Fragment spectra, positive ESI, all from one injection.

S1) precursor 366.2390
70.0657 6 C4H8N+
72.0816 12 C4H10N+
84.0450 4
84.0813 6 C5H10N+
86.0971 18 C5H12N+
100.0761 13 C5H10NO+
102.0554 5 C4H8NO2+
110.0716 5 C5H8N3+
114.0917 5 C6H12NO+
116.0710 5 C5H10NO2+
120.0811 26 C8H10N+
123.0114 4
137.0596 26 C8H9O2+
156.0761 5 C6H10N3O2+
171.1485 6 C9H19N2O+
179.0702 5 C10H11O3+
201.0875 7 C8H13N2O4+
219.1494 11 C13H19N2O+
236.1281 100 C13H18NO3+
320.1581 5
366.2385 95 C19H32N3O4+ precursor
What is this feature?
Likely formula C19H31N3O4 ([M+H]+, ion C19H32N3O4+). Retention time: 1.7 min.
Structure candidates for C19H31N3O4 [M+H]+, most likely first: COc1cc(CCC(=O)NCCCNCCCCNC(C)=O)ccc1O (in silico) 13% | COc1cc(CCC(=O)NCCCCNCCCNC(C)=O)ccc1O (in silico) 4% | something else 83%

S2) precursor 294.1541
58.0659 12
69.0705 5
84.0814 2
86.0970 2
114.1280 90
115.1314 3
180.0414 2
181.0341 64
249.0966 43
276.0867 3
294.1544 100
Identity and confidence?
Precursor loses C2H7N to 249.0966. Fragments with one fitting formula: 114.1280 C7H16N+, 69.0705 C5H9+. No formula scored well. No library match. Retention time: 1.6 min.

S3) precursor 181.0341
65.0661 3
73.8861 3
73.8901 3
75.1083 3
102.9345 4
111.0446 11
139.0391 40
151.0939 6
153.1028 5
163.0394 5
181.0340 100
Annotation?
Fragments with one fitting formula: 111.0446 C6H7O2+. No formula scored well. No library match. Retention time: 1.9 min.

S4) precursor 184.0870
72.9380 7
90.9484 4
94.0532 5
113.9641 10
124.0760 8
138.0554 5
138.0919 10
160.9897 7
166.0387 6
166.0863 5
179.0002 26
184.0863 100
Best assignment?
No formula scored well. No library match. Retention time: 1.3 min.

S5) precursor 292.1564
58.0659 12 C3H8N+
60.0451 8
69.0705 9 C5H9+
70.0657 13 C4H8N+
72.0816 6 C4H10N+ from *CCNCC
84.0813 17 C5H10N+
86.0971 6 C5H12N+ from *CCCNCC
114.1280 100 C7H16N+ from *C(C)CCCNCC
115.0503 6
129.1025 8
146.0598 8
179.0370 60 C9H8ClN2+ from *Nc1ccnc2cc(Cl)ccc12
188.0706 49
196.8413 5
205.0973 26
246.1237 6
247.0999 43 C14H16ClN2+ (C2H7N lost)
274.0361 9
278.2831 5
284.1037 5
292.1572 92 C16H23ClN3+ precursor
Identity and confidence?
[M+H]+ of C16H22ClN3, probably Desethylchloroquine, CCNCCCC(C)Nc1ccnc2cc(Cl)ccc12. Likely class: Quinolines and derivatives. Retention time: 1.3 min.
Structure candidates for C16H22ClN3 [M+H]+, most likely first: Desethylchloroquine, CCNCCCC(C)Nc1ccnc2cc(Cl)ccc12 74% | CC(CCCN(C)C)Nc1ccnc2cc(Cl)ccc12 3% | something else 23%

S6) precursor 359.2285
70.0661 17 C4H8N+
72.0814 47 C4H10N+
83.0614 17 C4H7N2+
84.0452 19 C4H6NO+
84.0816 20 C5H10N+
86.0970 100 C5H12N+
91.9197 6
101.0717 11 C4H9N2O+
116.0438 6
118.0869 22 C5H12NO2+
129.0669 6 C5H9N2O2+
129.1029 12 C6H13N2O+
130.0860 6 C6H12NO2+
132.1020 34 C6H14NO2+
136.0769 7
138.0922 6 C8H12NO+
147.1128 8 C6H15N2O2+
155.1181 10 C8H15N2O+
167.0542 11
171.1139 6 C8H15N2O2+
178.0724 10
180.2171 6
182.1290 47 C9H16N3O+
183.1132 40 C9H15N2O2+
185.1663 5
196.1444 29 C10H18N3O+
197.1297 18 C10H17N2O2+
200.1410 21
210.1249 17 C10H16N3O2+
211.1083 6 C10H15N2O3+
224.1406 9
242.1519 8
323.0651 40
341.0781 33
341.1206 7
341.2185 29 C16H29N4O4+ (H2O lost)
Which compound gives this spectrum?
[M+H]+ of C16H30N4O5; a weak lead is Gln-Val-Leu, CC(C)CC(NC(=O)C(NC(=O)C(N)CCC(N)=O)C(C)C)C(=O)O or something close to it. Retention time: 1.8 min.
Structure candidates for C16H30N4O5 [M+H]+, most likely first: Gln-Val-Leu, CC(C)CC(NC(=O)C(NC(=O)C(N)CCC(N)=O)C(C)C)C(=O)O 33% | Gln-Val-Ile, CCC(C)C(NC(=O)C(NC(=O)C(N)CCC(N)=O)C(C)C)C(=O)O 12% | something else 55%

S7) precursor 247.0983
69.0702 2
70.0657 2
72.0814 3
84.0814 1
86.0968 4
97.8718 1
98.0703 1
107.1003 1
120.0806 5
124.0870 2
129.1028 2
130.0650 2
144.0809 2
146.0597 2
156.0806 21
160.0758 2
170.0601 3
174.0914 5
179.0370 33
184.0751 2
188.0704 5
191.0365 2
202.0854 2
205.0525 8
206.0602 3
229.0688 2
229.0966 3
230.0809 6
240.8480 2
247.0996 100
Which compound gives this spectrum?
Probably not a sample metabolite as such: calcium adduct ion, CaC11H17N3O+. Retention time: 1.3 min.

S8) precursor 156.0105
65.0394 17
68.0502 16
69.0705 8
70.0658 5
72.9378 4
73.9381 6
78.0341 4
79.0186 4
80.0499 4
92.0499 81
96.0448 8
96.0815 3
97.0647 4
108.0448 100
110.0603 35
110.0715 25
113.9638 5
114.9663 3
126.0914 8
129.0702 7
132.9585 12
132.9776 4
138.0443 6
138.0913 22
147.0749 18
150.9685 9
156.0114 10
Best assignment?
Fragments with one fitting formula: 108.0448 C6H6NO+, 96.0448 C5H6NO+, 92.0499 C6H6N+. No formula scored well. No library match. Retention time: 1.4 min.

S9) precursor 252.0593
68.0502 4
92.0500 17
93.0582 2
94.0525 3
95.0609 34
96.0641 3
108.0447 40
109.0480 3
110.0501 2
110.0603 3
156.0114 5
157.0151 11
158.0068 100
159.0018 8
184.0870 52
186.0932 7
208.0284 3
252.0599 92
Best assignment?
Fragments with one fitting formula: 95.0609 C5H7N2+. No formula scored well. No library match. Retention time: 1.4 min.

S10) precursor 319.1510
70.0659 8 C4H8N+
72.0813 9 C4H10N+
84.0813 13 C5H10N+
86.0971 11 C5H12N+
120.0806 5 C8H10N+
123.0991 5
129.1023 4 C6H13N2O+
132.0440 5 C8H6NO+
159.1131 13 C7H15N2O2+
160.1164 7
231.0756 12 C10H9N5O2+•
233.1399 6 C12H17N4O+ (C2H2N2O2 lost)
259.1199 18 C13H15N4O2+ (CH4N2O lost)
277.1288 100
284.1147 6 C14H14N5O2+ (H2O + NH3 lost)
302.1251 60 C14H16N5O3+ (NH3 lost)
319.1526 68 C14H19N6O3+ precursor
Which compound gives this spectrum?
Best ion formula, uncertain: C14H19N6O3+. Retention time: 1.7 min.

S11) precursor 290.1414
69.0706 8 C5H9+
112.1124 100 C7H14N+
179.0370 10 C9H8ClN2+
247.0996 11 C14H16ClN2+ (C2H5N lost)
290.1417 74 C16H21ClN3+ precursor
Annotation?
The ion is C16H21ClN3+. Likely class: Quinolines and derivatives. Retention time: 1.6 min.
Structure candidates, most likely first: Cletoquine, CC(CCCNCCO)Nc1ccnc2cc(Cl)ccc12 as [M+H-H2O]+ 30% | C=CNCCCC(C)Nc1ccnc2cc(Cl)ccc12 as [M+H]+ (in silico) 5% | something else 65%

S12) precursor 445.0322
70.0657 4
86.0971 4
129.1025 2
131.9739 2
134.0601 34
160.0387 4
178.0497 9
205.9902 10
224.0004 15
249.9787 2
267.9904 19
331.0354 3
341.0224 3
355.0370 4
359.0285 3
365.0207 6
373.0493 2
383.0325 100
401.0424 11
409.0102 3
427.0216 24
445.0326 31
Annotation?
Precursor loses H2O to 427.0216, CO2 to 401.0424. No formula scored well. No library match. Retention time: 1.4 min.

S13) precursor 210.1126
62.0608 3 C2H8NO+
69.0705 4 C5H9+
73.0289 3 C3H5O2+
73.0654 2 C4H9O+
84.0812 2 C5H10N+
91.0089 1
91.9977 1
96.0448 35 C5H6NO+
107.0494 4 C7H7O+
118.0655 3 C8H8N+ (C3H8O3 lost)
132.0527 2
146.0599 6 C9H8NO+ (C2H8O2 lost)
148.0756 4 C9H10NO+ (C2H6O2 lost)
149.0602 2 C9H9O2+ (C2H7NO lost)
150.0631 6
153.0421 10 C7H7NO3+•
164.0344 3
164.0699 3 C9H10NO2+ (C2H6O lost)
174.0551 20
187.9031 2
192.0293 4
192.0655 32
192.1020 2 C11H14NO2+ (H2O lost)
194.1849 2
210.1124 100 C11H16NO3+ precursor
What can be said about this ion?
Likely formula C11H15NO3 ([M+H]+, ion C11H16NO3+). Retention time: 1.3 min.

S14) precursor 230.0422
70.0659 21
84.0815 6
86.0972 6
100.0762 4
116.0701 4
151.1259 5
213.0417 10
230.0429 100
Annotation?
No formula scored well. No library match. Retention time: 1.8 min.

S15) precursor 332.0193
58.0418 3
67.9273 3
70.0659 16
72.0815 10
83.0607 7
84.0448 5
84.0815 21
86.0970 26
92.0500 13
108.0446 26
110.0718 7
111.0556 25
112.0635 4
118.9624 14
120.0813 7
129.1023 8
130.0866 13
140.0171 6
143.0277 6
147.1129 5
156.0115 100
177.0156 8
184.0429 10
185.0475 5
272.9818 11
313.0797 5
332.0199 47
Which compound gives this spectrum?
Fragments with one fitting formula: 130.0866 C6H12NO2+, 129.1023 C6H13N2O+, 120.0813 C8H10N+, 111.0556 C5H7N2O+, 110.0718 C5H8N3+, 108.0446 C6H6NO+, 92.0500 C6H6N+, 86.0970 C5H12N+, 84.0815 C5H10N+, 84.0448 C4H6NO+, 83.0607 C4H7N2+, 72.0815 C4H10N+. Possible markers: 86.0970 (leucine or isoleucine immonium), 84.0815 (lysine or pipecolate immonium). No formula scored well. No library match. Retention time: 1.3 min.

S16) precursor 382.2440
58.0758 3
59.0726 3
70.0658 3
79.0377 3
84.0815 7 C5H10N+
86.0970 22 C5H12N+
86.9167 4
89.9559 3
110.0716 100 C5H8N3+
136.0756 6 C8H10NO+
138.0662 8 C6H8N3O+
178.1338 16 C10H16N3+
206.1278 4
223.1555 45 C11H19N4O+
245.1863 4 C12H25N2O3+
251.1500 47 C12H19N4O2+
346.2241 5 C18H28N5O2+ (2 H2O lost)
365.3228 3
382.2409 16 C18H32N5O4+ precursor
What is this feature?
[M+H]+ of C18H31N5O4; a weak lead is CCC(C)C(NC(=O)C(NC(=O)C(N)Cc1cnc[nH]1)C(C)CC)C(=O)O or something close to it. Likely class: Polypeptides. Retention time: 1.8 min.
Structure candidates for C18H31N5O4 [M+H]+, most likely first: CC(C)CC(NC(=O)C(CC(C)C)NC(=O)C(N)Cc1cnc[nH]1)C(=O)O 16% | CCC(C)C(NC(=O)C(CC(C)C)NC(=O)C(N)Cc1cnc[nH]1)C(=O)O 8% | CCC(C)C(NC(=O)C(NC(=O)C(N)Cc1cnc[nH]1)C(C)CC)C(=O)O 8% | CCC(C)C(NC(=O)C(N)Cc1cnc[nH]1)C(=O)NC(CC(C)C)C(=O)O 6% | something else 62%

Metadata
Source: Homo sapiens
Mass spectrometer: Q Exactive
Material: feces
Clinical group: rheumatoid arthritis
Method: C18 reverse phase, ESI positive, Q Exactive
Extract: methanol-water (1:1)
Time: visit T1
Treatment: anti-inflammatory diet
Project: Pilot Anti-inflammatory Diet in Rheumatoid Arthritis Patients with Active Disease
